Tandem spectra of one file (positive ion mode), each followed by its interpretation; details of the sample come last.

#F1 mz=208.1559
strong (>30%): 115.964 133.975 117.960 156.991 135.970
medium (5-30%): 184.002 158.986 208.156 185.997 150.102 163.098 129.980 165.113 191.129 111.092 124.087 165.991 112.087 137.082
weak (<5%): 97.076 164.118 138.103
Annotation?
Tentative composition C10H18N5+. This spectrum alone may not be enough to confirm it. Some main peaks are unassigned, so the spectrum may be mixed. It comes off at 10.3 min.

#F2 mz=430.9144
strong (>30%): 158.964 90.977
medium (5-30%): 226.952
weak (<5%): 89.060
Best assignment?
Reads as salt cluster ion (C6H6O12Na7+). It comes off at 10.6 min.

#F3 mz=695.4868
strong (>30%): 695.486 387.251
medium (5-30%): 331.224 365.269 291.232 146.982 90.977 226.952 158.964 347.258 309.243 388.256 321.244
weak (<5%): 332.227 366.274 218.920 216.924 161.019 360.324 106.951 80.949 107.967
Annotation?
[M+Na]+ of C41H68O7; a weak lead is CCCCCc1cc(C)c(CCCCCCCCC(=O)OCC(CO)OC(=O)CCCCCCCCc2oc(CCCCC)cc2C)o1 or something close to it. It comes off at 10.4 min.
Structure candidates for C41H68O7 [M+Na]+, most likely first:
  CCCCCc1cc(C)c(CCCCCCCCC(=O)OCC(CO)OC(=O)CCCCCCCCc2oc(CCCCC)cc2C)o1 0.39
  CCCCCc1cc(C)c(CCCCCCCCC(=O)OCC(CO)OC(=O)CCCCCCCCCCc2oc(CCC)cc2C)o1 0.17
  CCCCCc1cc(C)c(CCCCCCCCC(=O)OC(CO)COC(=O)CCCCCCCCCCc2oc(CCC)cc2C)o1 0.06
  none of these 0.38
Peak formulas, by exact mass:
  291.232 C19H31O2+
  309.243 C19H33O3+
  321.244 C20H33O3+
  331.224 C19H32NaO3+
  365.269 C22H37O4+
  387.251 C22H36NaO4+
  695.486 C41H68NaO7+ (precursor)

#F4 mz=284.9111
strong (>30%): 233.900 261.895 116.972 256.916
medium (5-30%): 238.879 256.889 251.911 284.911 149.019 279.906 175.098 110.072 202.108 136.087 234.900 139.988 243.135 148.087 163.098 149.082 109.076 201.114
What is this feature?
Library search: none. No formula scored well. Neutral losses: CO to 256.916. It comes off at 10.4 min.

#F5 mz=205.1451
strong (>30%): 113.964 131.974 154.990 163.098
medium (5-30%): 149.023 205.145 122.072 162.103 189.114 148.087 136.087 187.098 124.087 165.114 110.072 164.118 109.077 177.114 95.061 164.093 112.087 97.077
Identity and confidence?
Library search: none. No formula scored well. Neutral losses: C3H6 to 163.098. Small ions: 164.118 C9H14N3+, 162.103 C9H12N3+, 148.087 C8H10N3+, 136.087 C7H10N3+, 124.087 C6H10N3+, 122.072 C6H8N3+, 112.087 C5H10N3+, 110.072 C5H8N3+, 109.077 C6H9N2+, 97.077 C5H9N2+, 95.061 C5H7N2+. It comes off at 10.4 min.

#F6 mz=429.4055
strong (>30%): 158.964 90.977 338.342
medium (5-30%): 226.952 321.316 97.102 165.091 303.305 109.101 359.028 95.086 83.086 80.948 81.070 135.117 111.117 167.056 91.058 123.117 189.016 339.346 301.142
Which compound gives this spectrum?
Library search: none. No formula scored well. Neutral losses: C3H9NO2 to 338.342. Small ions: 135.117 C10H15+, 123.117 C9H15+, 111.117 C8H15+, 109.101 C8H13+, 97.102 C7H13+, 95.086 C7H11+, 83.086 C6H11+, 81.070 C6H9+. It comes off at 10.3 min.

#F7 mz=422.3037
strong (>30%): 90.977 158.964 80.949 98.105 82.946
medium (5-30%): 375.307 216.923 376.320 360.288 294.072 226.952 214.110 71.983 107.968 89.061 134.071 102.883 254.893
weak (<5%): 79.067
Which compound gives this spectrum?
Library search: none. No formula scored well. Small ions: 134.071 C7H8N3+, 89.061 C4H9O2+. It comes off at 10.6 min.

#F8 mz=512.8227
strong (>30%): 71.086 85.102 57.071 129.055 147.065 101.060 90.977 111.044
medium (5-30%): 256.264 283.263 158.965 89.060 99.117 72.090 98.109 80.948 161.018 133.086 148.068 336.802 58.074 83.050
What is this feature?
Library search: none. No formula scored well. Small ions: 111.044 C6H7O2+, 101.060 C5H9O2+, 99.117 C7H15+, 89.060 C4H9O2+, 85.102 C6H13+, 83.050 C5H7O+, 71.086 C5H11+, 57.071 C4H9+. It comes off at 10.3 min.

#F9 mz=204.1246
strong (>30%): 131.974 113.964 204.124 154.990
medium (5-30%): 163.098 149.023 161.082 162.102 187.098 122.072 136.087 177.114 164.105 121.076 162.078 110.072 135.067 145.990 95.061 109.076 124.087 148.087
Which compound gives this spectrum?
Tentative composition C10H14N5+. This spectrum alone may not be enough to confirm it. Some main peaks are unassigned, so the spectrum may be mixed. It comes off at 10.4 min.

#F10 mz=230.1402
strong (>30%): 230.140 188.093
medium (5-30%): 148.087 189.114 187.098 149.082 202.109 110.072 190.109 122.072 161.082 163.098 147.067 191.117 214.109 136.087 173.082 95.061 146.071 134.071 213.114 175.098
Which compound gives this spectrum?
Tentative composition C12H16N5+. It comes off at 10.3 min.
Peak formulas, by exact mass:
  95.061 C5H7N2+
  110.072 C5H8N3+
  122.072 C6H8N3+
  134.071 C7H8N3+ (loss of C5H8N2)
  136.087 C7H10N3+ (loss of C5H6N2)
  146.071 C8H8N3+ (loss of C4H8N2)
  147.067 C7H7N4+ (loss of C5H9N)
  148.087 C8H10N3+ (loss of C4H6N2)
  149.082 C7H9N4+ (loss of C5H7N)
  161.082 C8H9N4+ (loss of C4H7N)
  163.098 C8H11N4+ (loss of C4H5N)
  173.082 C9H9N4+ (loss of C3H7N)
  175.098 C9H11N4+ (loss of C3H5N)
  187.098 C10H11N4+ (loss of C2H5N)
  188.093 C9H10N5+ (loss of C3H6)
  189.114 C10H13N4+ (loss of C2H3N)
  190.109 C9H12N5+ (loss of C3H4)
  191.117 C9H13N5+•
  202.109 C10H12N5+ (loss of C2H4)
  213.114 C12H13N4+ (loss of NH3)
  214.109 C11H12N5+ (loss of CH4)
  230.140 C12H16N5+ (precursor)

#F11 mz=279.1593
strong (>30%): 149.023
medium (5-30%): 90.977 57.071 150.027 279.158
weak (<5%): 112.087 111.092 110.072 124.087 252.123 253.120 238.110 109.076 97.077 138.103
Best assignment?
Likely formula C16H22O4 ([M+H]+, ion C16H23O4+). It comes off at 10.3 min.
Structure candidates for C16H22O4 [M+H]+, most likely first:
  Diisobutyl phthalate, CC(C)COC(=O)c1ccccc1C(=O)OCC(C)C 0.10
  Octyl hydrogen phthalate, CCCCCCCCOC(=O)c1ccccc1C(=O)O 0.08
  MEHP, CCCCC(CC)COC(=O)c1ccccc1C(=O)O 0.04
  Dibutyl phthalate, CCCCOC(=O)c1ccccc1C(=O)OCCCC 0.04
  none of these 0.74
Peak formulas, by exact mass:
  57.071 C4H9+
  149.023 C8H5O3+
  279.158 C16H23O4+ (precursor)

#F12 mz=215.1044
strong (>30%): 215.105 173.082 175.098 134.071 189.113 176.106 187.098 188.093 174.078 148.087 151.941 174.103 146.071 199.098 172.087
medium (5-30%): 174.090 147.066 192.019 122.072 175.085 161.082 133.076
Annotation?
Tentative composition C10H11N6+. This spectrum alone may not be enough to confirm it. It comes off at 10.6 min.
Peak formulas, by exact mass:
  122.072 C6H8N3+ (loss of C4H3N3)
  133.076 C8H9N2+ (loss of C2H2N4)
  134.071 C7H8N3+ (loss of C3H3N3)
  146.071 C8H8N3+ (loss of C2H3N3)
  147.066 C7H7N4+ (loss of C3H4N2)
  148.087 C8H10N3+ (loss of C2HN3)
  161.082 C8H9N4+ (loss of C2H2N2)
  173.082 C9H9N4+ (loss of CH2N2)
  174.078 C8H8N5+ (loss of C2H3N)
  174.090 C9H10N4+•
  175.085 C8H9N5+•
  175.098 C9H11N4+ (loss of CN2)
  188.093 C9H10N5+ (loss of HCN)
  215.105 C10H11N6+ (precursor)

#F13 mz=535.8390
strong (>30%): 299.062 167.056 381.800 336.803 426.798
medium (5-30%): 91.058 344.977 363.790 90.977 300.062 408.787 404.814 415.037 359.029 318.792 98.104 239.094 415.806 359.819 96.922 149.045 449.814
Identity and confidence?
Reads as inorganic or metal-containing ion. It comes off at 10.3 min.

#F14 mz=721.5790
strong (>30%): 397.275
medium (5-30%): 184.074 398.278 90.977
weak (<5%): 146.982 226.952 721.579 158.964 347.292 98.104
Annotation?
Likely formula C42H82O5S ([M+Na]+, ion C42H82NaO5S+). This ion alone may not settle the call. It comes off at 10.5 min.
Peak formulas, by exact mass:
  184.074 C9H12O4+•
  397.275 C21H42NaO3S+
  721.579 C42H82NaO5S+ (precursor)

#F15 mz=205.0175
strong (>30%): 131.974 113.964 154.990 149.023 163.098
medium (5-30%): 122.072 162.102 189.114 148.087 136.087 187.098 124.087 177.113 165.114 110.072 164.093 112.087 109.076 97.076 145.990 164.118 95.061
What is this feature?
Reads as iron adduct ion (FeC7H9N4+). It comes off at 10.3 min.

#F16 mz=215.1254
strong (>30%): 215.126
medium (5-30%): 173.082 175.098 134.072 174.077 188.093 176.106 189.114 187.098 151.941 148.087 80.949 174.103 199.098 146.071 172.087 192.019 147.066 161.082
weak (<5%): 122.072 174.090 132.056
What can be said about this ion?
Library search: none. No formula scored well. Small ions: 148.087 C8H10N3+, 134.072 C7H8N3+, 122.072 C6H8N3+. It comes off at 10.5 min.

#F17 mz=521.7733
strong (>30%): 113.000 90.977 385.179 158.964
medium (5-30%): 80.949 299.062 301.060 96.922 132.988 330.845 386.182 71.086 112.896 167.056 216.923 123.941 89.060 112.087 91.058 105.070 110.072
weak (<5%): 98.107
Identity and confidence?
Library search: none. No formula scored well. Small ions: 112.087 C5H10N3+, 110.072 C5H8N3+, 105.070 C8H9+, 89.060 C4H9O2+, 71.086 C5H11+. It comes off at 10.3 min.

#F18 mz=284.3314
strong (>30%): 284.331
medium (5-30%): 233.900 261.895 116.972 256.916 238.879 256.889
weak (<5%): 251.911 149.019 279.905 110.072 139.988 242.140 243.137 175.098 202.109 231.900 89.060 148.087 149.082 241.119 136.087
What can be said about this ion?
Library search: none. No formula scored well. It comes off at 10.3 min.

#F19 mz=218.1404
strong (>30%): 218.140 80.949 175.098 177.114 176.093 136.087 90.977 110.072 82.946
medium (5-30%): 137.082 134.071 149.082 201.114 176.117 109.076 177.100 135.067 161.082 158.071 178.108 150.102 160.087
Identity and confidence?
Tentative composition C11H16N5+. It comes off at 10.6 min.
Peak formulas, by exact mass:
  109.076 C6H9N2+
  110.072 C5H8N3+
  134.071 C7H8N3+ (loss of C4H8N2)
  135.067 C6H7N4+ (loss of C5H9N)
  136.087 C7H10N3+ (loss of C4H6N2)
  137.082 C6H9N4+ (loss of C5H7N)
  149.082 C7H9N4+ (loss of C4H7N)
  150.102 C8H12N3+ (loss of C3H4N2)
  158.071 C9H8N3+ (loss of C2H8N2)
  160.087 C9H10N3+ (loss of C2H6N2)
  161.082 C8H9N4+ (loss of C3H7N)
  175.098 C9H11N4+ (loss of C2H5N)
  176.093 C8H10N5+ (loss of C3H6)
  201.114 C11H13N4+ (loss of NH3)
  218.140 C11H16N5+ (precursor)

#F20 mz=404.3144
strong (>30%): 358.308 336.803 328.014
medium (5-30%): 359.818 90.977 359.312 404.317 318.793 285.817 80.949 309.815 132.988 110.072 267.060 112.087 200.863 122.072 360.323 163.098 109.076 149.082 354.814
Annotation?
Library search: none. No formula scored well. Small ions: 122.072 C6H8N3+, 112.087 C5H10N3+, 110.072 C5H8N3+, 109.076 C6H9N2+. It comes off at 10.5 min.

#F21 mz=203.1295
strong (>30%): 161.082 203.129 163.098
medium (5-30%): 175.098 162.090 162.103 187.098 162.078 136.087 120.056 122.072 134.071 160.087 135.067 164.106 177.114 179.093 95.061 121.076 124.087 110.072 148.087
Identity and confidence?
Tentative composition C11H15N4+. This spectrum alone may not be enough to confirm it. It comes off at 10.6 min.
Peak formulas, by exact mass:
  95.061 C5H7N2+
  110.072 C5H8N3+ (loss of C6H7N)
  120.056 C6H6N3+ (loss of C5H9N)
  121.076 C7H9N2+ (loss of C4H6N2)
  122.072 C6H8N3+ (loss of C5H7N)
  124.087 C6H10N3+ (loss of C5H5N)
  134.071 C7H8N3+ (loss of C4H7N)
  135.067 C6H7N4+ (loss of C5H8)
  136.087 C7H10N3+ (loss of C4H5N)
  148.087 C8H10N3+ (loss of C3H5N)
  160.087 C9H10N3+ (loss of C2H5N)
  161.082 C8H9N4+ (loss of C3H6)
  162.090 C8H10N4+•
  162.103 C9H12N3+ (loss of C2H3N)
  163.098 C8H11N4+ (loss of C3H4)
  164.106 C8H12N4+•
  175.098 C9H11N4+ (loss of C2H4)
  187.098 C10H11N4+ (loss of CH4)
  203.129 C11H15N4+ (precursor)

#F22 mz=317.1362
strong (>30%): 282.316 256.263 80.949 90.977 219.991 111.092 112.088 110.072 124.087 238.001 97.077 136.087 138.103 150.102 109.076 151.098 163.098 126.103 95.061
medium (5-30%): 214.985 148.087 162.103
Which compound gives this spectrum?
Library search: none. No formula scored well. Small ions: 162.103 C9H12N3+, 150.102 C8H12N3+, 148.087 C8H10N3+, 138.103 C7H12N3+, 136.087 C7H10N3+, 126.103 C6H12N3+, 124.087 C6H10N3+, 111.092 C6H11N2+, 109.076 C6H9N2+, 97.077 C5H9N2+, 95.061 C5H7N2+. It comes off at 10.4 min.

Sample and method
Organism: Mus musculus
Mass spectrometer: Q Exactive Plus
Study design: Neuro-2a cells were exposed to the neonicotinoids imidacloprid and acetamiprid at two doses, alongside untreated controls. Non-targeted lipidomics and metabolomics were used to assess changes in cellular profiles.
Strain: Neuro-2a
Material: cells
Treatment: acetamiprid
Title: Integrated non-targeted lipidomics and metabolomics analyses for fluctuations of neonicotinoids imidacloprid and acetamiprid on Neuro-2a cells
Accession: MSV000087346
